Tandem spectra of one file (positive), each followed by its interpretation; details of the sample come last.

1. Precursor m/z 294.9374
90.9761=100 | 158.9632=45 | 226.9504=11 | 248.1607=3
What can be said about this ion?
Likely inorganic or metal-containing ion. Eluted at 14.4 min.

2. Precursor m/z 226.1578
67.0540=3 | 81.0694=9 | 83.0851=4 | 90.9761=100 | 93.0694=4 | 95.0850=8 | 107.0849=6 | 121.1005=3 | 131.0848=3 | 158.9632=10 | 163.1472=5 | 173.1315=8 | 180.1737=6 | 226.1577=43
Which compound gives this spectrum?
By mass alone: 173.1315 C13H17+, 107.0849 C8H11+, 95.0850 C7H11+, 81.0694 C6H9+. No confident formula. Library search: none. Eluted at 14.4 min.

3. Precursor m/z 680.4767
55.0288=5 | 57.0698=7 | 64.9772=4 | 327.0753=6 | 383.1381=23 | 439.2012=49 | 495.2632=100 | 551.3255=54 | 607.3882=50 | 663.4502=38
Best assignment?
Likely Tris(2,4-di-tert-butylphenyl)phosphate, CC(C)(C)c1ccc(OP(=O)(Oc2ccc(C(C)(C)C)cc2C(C)(C)C)Oc2ccc(C(C)(C)C)cc2C(C)(C)C)c(C(C)(C)C)c1 (C42H63O4P, [M+NH4]+). Eluted at 14.4 min.
Possible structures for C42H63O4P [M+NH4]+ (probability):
Tris(2,4-di-tert-butylphenyl)phosphate, CC(C)(C)c1ccc(OP(=O)(Oc2ccc(C(C)(C)C)cc2C(C)(C)C)Oc2ccc(C(C)(C)C)cc2C(C)(C)C)c(C(C)(C)C)c1 0.84
none of these 0.16
Annotated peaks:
57.0698: C4H9+
327.0753: C18H16O4P+
383.1381: C22H24O4P+
439.2012: C26H32O4P+
495.2632: C30H40O4P+ (loss of C12H27N)
551.3255: C34H48O4P+ (loss of C8H19N)
607.3882: C38H56O4P+ (loss of C4H11N)
663.4502: C42H64O4P+ (loss of NH3)

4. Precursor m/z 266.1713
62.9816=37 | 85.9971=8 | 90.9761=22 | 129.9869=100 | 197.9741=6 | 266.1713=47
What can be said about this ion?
The ion is C13H25NNaO3+. Another ion of the same compound would help confirm this. Much of the strong signal is not assigned to this ion. Eluted at 14.4 min.

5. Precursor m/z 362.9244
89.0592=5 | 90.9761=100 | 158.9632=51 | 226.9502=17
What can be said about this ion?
Probably not a sample metabolite as such: salt cluster ion, C5H5O10Na6+. Eluted at 14.5 min.

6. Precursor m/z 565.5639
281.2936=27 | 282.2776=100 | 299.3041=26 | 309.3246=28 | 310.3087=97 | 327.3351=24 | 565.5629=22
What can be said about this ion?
[M+H]+ of C36H72N2O2; probably N-[2-(hexadecanoylamino)ethyl]octadecanamide, CCCCCCCCCCCCCCCCCC(=O)NCCNC(=O)CCCCCCCCCCCCCCC or a near isomer. Eluted at 14.5 min.
Possible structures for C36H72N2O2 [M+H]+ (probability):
N-[2-(hexadecanoylamino)ethyl]octadecanamide, CCCCCCCCCCCCCCCCCC(=O)NCCNC(=O)CCCCCCCCCCCCCCC 0.73
none of these 0.27
Annotated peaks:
281.2936: C18H37N2+
282.2776: C18H36NO+
299.3041: C18H39N2O+
309.3246: C20H41N2+
310.3087: C20H40NO+
327.3351: C20H43N2O+
565.5629: C36H73N2O2+ precursor

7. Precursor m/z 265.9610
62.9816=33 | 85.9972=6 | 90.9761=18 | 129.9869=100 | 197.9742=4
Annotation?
Likely inorganic or metal-containing ion. Eluted at 14.5 min.

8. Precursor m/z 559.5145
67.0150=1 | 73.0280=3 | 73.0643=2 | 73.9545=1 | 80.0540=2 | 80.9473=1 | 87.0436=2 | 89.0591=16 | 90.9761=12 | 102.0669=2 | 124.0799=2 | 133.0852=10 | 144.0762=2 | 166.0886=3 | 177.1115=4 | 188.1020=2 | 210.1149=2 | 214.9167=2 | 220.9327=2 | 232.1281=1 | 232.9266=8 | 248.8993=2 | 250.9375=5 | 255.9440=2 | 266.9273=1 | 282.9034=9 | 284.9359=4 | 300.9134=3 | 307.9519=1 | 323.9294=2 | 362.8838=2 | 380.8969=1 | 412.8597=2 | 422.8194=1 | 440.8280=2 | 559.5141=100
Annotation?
The ion is C34H68N2NaO2+. Another ion of the same compound would help confirm this. Eluted at 14.5 min.

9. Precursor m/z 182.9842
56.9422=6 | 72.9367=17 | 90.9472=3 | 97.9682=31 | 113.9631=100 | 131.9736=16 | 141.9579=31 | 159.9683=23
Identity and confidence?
Likely inorganic or metal-containing ion. Eluted at 14.5 min.

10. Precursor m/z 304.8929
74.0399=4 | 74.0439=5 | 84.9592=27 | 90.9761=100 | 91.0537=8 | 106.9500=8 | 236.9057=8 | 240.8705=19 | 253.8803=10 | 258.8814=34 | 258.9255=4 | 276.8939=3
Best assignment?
Likely inorganic or metal-containing ion. Eluted at 14.5 min.

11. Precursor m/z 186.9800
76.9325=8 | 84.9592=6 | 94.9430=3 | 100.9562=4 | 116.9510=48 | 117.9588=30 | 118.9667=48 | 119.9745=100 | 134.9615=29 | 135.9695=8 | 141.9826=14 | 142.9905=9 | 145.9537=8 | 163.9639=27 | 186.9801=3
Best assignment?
Likely inorganic or metal-containing ion. Eluted at 14.5 min.

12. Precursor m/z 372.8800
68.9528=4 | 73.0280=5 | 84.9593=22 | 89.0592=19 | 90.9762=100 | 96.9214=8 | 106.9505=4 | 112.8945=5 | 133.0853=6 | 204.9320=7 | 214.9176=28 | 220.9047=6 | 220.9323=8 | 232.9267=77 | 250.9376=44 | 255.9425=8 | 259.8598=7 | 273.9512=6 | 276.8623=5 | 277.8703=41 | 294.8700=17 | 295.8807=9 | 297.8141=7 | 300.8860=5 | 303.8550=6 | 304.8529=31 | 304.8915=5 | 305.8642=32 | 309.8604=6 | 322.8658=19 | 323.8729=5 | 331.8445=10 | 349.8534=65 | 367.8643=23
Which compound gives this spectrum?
Likely inorganic or metal-containing ion. Eluted at 14.5 min.

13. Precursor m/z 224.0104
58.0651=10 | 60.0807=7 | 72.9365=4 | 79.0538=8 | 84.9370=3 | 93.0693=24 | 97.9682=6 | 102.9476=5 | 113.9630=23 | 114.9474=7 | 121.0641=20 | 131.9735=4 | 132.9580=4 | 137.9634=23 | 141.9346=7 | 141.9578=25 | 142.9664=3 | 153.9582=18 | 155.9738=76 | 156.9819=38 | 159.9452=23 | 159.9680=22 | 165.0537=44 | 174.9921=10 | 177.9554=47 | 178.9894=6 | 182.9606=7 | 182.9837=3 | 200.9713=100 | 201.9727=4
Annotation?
No confident formula. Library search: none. Eluted at 14.5 min.

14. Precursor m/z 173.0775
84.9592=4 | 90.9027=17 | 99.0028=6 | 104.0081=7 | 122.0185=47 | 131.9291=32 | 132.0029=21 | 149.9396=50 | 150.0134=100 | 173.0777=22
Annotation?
Best ion formula, uncertain: C6H14NaO4+. The call may need more than this one scan. Much of the strong signal is not assigned to this ion. Eluted at 14.5 min.

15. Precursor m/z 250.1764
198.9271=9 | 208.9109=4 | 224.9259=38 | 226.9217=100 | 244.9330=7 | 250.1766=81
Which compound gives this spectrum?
The ion is C13H25NNaO2+. Another ion of the same compound would help confirm this. Much of the strong signal is not assigned to this ion. Eluted at 14.5 min.

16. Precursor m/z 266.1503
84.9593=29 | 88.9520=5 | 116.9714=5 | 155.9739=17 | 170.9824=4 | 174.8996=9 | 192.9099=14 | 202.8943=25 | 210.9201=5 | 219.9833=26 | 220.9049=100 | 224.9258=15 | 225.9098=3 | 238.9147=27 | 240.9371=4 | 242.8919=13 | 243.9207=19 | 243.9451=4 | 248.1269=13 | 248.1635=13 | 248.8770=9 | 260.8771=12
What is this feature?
The ion is C13H25KNO2+. Another ion of the same compound would help confirm this. Eluted at 14.5 min.

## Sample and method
Listed for the study as a whole: environmental samples, Synechococcus
Mass spectrometer: Q Exactive Plus
Preparation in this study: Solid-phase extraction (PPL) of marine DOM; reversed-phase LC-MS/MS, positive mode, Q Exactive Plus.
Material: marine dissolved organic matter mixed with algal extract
Method: positive mode MS2, Q Exactive Plus
Dataset: DOM Inter-Laboratory-LCMS-2021-Lab030
Keywords: DOM, Interlab study
Repository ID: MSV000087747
